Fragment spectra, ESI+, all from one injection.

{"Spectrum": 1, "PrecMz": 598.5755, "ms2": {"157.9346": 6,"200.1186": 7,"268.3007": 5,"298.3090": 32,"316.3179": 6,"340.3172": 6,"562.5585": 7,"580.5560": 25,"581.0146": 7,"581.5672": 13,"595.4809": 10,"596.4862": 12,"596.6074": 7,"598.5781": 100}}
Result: Tentative composition C37H76NO4+. This scan alone may not settle the call. Retention 10.2 min.

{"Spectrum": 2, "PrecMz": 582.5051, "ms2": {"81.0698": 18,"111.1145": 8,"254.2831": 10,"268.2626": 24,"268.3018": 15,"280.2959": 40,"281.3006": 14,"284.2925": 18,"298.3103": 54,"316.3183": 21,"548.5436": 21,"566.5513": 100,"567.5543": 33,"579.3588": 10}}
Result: Tentative composition C35H68NO5+. This scan alone may not settle the call. Much of the strong signal is not assigned to this ion. Retention 10.0 min.

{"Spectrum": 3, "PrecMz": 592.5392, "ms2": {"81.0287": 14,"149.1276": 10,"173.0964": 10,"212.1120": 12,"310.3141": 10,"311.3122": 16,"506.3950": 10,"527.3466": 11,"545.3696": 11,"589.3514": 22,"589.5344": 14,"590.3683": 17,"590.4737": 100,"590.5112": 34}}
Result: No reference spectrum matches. No confident formula. Small ions: 149.1276 C6H17N2O2+. Retention 9.7 min.

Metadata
Source: Homo sapiens
Mass spectrometer: maXis
Study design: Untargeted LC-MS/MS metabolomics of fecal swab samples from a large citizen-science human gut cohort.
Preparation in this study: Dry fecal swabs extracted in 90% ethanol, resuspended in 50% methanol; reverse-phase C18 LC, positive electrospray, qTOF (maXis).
Material: feces
Extract: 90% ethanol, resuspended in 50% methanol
Clinical group: healthy
Study: AmericanGut3K dataset
MassIVE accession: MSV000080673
